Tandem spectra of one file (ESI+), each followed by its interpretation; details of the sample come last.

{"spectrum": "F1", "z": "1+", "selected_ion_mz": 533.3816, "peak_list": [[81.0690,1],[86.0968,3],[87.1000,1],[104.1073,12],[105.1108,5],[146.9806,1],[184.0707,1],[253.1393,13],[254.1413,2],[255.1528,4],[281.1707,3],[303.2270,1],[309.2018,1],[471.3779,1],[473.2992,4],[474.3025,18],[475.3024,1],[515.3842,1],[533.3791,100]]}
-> Small ions: 104.1073 C5H14NO+, 86.0968 C5H12N+. Formula: undetermined. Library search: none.

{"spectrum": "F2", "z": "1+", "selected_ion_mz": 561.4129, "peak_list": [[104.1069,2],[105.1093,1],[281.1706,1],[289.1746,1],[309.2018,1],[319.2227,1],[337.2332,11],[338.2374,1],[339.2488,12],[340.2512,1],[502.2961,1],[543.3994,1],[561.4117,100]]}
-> Small ions: 104.1069 C5H14NO+. Candidate ion formulas, none certain: C29H57N2O8+, score 0.48. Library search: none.

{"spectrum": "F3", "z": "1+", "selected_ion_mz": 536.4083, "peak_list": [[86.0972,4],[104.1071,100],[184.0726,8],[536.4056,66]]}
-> Likely the lipid LPC O-20:1 (C28H58NO6P, [M+H]+). (p = 0.86).
Assigned peaks: 104.1071 C5H14NO+ | 184.0726 C5H15NO4P+ | 536.4056 precursor

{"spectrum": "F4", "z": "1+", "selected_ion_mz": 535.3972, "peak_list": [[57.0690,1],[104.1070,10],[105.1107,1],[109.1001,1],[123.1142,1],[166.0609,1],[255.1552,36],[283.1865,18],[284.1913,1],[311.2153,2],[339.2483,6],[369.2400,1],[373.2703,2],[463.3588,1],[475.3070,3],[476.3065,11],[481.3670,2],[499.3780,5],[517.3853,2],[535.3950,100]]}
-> Precursor loses 2 H2O to 499.3780. Small ions: 104.1070 C5H14NO+. Candidate ion formulas, none certain: C27H55N2O8+, score 0.11. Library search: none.

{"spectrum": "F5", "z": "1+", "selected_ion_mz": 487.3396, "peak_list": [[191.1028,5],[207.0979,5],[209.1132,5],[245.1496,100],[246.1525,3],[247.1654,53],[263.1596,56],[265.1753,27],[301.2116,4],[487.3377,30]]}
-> Best ion formula, uncertain: C28H48NaO5+. (p = 0.53).
Assigned peaks: 191.1028 C10H16NaO2+ | 207.0979 C10H16NaO3+ | 209.1132 C10H18NaO3+ | 245.1496 C14H22NaO2+ | 247.1654 C14H24NaO2+ | 263.1596 C14H24NaO3+ | 265.1753 C14H26NaO3+ | 487.3377 precursor

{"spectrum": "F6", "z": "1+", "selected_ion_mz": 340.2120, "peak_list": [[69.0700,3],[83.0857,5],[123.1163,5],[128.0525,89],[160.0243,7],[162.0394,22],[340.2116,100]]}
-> Small ions: 83.0857 C6H11+. Candidate ion formulas, none certain: C19H34NS2+, score 0.10. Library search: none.

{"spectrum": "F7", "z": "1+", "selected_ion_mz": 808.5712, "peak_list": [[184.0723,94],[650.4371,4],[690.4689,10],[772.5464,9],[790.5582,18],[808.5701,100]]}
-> Ion C42H83NO11P+, likely [M+H]+ of C42H82NO11P; structure open. Class: Glycerophospholipids. (p = 0.77).
Assigned peaks: 184.0723 C5H15NO4P+ | 650.4371 C33H65NO9P+ | 690.4689 C36H69NO9P+ | 772.5464 C42H79NO9P+ loss of 2 H2O | 790.5582 C42H81NO10P+ loss of H2O | 808.5701 precursor
Ranked candidates for C42H82NO11P [M+H]+: CCCCCCCCCCCCCCCC(=O)OCC(COP(=O)([O-])OCC[N+](C)(C)C)OC(=O)CCCCCCCC1OOC(CCCCCCCC)O1: 0.44 | none of these: 0.56

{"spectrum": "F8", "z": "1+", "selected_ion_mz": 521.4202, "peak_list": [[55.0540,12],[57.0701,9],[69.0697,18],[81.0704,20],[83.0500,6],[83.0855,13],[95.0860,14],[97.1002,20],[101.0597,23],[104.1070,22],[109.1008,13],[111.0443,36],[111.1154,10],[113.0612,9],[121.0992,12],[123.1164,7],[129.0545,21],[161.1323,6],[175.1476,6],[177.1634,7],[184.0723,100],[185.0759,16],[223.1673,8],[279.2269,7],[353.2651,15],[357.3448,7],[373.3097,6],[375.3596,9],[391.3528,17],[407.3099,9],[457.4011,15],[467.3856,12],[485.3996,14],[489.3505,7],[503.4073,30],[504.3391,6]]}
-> Precursor loses H2O to 503.4073, 2 H2O to 485.3996, 3 H2O to 467.3856, CH2O2 + H2O to 457.4011. Small ions: 161.1323 C12H17+, 111.1154 C8H15+, 104.1070 C5H14NO+, 97.1002 C7H13+, 95.0860 C7H11+, 83.0855 C6H11+, 83.0500 C5H7O+, 81.0704 C6H9+, 69.0697 C5H9+, 57.0701 C4H9+, 55.0540 C4H7+. Formula: undetermined. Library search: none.

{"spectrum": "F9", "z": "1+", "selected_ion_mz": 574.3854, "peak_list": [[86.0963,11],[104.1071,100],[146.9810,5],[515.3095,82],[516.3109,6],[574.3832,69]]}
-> Ion C28H58NNaO7P+, likely [M+Na]+ of C28H58NO7P; structure open. (p = 0.94).
Assigned peaks: 86.0963 C5H12N+ | 104.1071 C5H14NO+ | 146.9810 C2H5NaO4P+ | 515.3095 C25H49NaO7P+ loss of C3H9N | 574.3832 precursor

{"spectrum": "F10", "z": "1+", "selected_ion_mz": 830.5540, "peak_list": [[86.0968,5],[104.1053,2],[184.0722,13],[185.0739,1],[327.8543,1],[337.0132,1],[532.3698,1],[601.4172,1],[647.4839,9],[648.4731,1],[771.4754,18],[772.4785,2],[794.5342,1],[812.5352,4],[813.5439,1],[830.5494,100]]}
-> Precursor loses C3H9N to 771.4754. Small ions: 104.1053 C5H14NO+, 86.0968 C5H12N+. Formula: undetermined. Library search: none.

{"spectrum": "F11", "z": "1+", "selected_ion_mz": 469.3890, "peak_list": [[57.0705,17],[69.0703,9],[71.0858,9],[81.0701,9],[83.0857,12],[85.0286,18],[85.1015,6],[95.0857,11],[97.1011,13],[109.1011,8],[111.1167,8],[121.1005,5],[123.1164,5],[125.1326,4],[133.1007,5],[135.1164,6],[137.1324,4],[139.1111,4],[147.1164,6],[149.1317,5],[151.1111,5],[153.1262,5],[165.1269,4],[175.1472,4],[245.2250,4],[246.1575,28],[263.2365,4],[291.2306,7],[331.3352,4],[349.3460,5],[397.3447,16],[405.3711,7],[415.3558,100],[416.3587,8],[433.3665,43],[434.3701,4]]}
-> Precursor loses 2 H2O to 433.3665, 3 H2O to 415.3558. Small ions: 111.1167 C8H15+, 109.1011 C8H13+, 97.1011 C7H13+, 95.0857 C7H11+, 85.1015 C6H13+, 85.0286 C4H5O2+, 83.0857 C6H11+, 81.0701 C6H9+, 71.0858 C5H11+, 69.0703 C5H9+, 57.0705 C4H9+. Formula: undetermined. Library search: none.

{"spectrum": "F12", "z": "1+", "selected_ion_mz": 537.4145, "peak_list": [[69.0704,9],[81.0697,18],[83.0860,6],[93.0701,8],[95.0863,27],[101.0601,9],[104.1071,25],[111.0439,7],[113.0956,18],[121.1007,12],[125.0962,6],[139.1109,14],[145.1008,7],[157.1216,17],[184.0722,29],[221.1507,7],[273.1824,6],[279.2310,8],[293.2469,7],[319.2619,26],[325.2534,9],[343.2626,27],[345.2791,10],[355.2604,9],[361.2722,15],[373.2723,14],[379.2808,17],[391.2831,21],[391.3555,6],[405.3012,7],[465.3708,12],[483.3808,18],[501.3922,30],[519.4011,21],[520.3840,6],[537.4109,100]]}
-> Precursor loses NH3 to 520.3840, H2O to 519.4011, 2 H2O to 501.3922, 3 H2O to 483.3808. Small ions: 104.1071 C5H14NO+, 95.0863 C7H11+, 93.0701 C7H9+, 83.0860 C6H11+, 81.0697 C6H9+, 69.0704 C5H9+. Formula: undetermined. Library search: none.

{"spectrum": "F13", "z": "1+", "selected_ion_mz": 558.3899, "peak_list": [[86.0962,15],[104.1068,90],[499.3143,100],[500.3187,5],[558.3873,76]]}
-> Ion C28H58NNaO6P+, likely [M+Na]+ of C28H58NO6P; structure open. (p = 0.99).
Assigned peaks: 86.0962 C5H12N+ | 104.1068 C5H14NO+ | 499.3143 C25H49NaO6P+ loss of C3H9N | 558.3873 precursor

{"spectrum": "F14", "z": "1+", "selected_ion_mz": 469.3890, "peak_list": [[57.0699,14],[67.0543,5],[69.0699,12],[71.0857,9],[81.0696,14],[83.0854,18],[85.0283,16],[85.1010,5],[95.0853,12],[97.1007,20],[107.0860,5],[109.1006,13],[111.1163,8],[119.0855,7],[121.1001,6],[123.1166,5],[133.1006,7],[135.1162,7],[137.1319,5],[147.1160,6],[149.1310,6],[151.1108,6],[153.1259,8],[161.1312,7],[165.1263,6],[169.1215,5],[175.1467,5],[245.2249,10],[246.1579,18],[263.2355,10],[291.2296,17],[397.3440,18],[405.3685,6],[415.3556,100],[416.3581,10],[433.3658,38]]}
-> Precursor loses 2 H2O to 433.3658, 3 H2O to 415.3556. Small ions: 123.1166 C9H15+, 119.0855 C9H11+, 111.1163 C8H15+, 97.1007 C7H13+, 95.0853 C7H11+, 85.0283 C4H5O2+, 83.0854 C6H11+, 71.0857 C5H11+, 69.0699 C5H9+, 67.0543 C5H7+, 57.0699 C4H9+. Formula: undetermined. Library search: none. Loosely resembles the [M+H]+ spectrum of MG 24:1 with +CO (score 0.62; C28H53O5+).

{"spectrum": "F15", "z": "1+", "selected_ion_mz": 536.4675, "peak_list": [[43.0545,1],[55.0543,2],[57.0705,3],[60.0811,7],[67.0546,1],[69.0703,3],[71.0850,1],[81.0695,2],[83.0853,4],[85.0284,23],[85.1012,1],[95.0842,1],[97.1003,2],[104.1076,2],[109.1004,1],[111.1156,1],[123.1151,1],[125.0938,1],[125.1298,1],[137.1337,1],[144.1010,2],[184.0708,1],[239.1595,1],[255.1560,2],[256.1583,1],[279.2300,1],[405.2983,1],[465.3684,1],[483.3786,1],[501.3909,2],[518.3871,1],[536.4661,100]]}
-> A weak lead: CAR 26:2, C33H61NO4, [M+H]+. (p = 0.60).
Assigned peaks: 55.0543 C4H7+ | 57.0705 C4H9+ | 60.0811 C3H10N+ | 67.0546 C5H7+ | 69.0703 C5H9+ | 71.0850 C5H11+ | 81.0695 C6H9+ | 83.0853 C6H11+ | 85.0284 C4H5O2+ | 95.0842 C7H11+ | 97.1003 C7H13+ | 104.1076 C5H14NO+ | 109.1004 C8H13+ | 111.1156 C8H15+ | 144.1010 C7H14NO2+ | 536.4661 precursor

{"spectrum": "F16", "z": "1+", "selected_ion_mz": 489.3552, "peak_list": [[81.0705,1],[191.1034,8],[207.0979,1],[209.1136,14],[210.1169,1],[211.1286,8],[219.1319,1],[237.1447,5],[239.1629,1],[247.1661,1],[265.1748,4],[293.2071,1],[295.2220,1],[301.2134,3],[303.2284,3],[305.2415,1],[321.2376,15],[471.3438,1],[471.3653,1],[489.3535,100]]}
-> Candidate ion formulas, none certain: C25H49N2O7+, score 0.39; C28H50NaO5+, score 0.11. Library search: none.

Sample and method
Sample origin: Homo sapiens
Instrument: 6545 Q-TOF LC/MS
Dataset: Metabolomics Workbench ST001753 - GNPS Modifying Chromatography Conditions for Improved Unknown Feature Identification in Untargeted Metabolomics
Tags: GNPS
Repository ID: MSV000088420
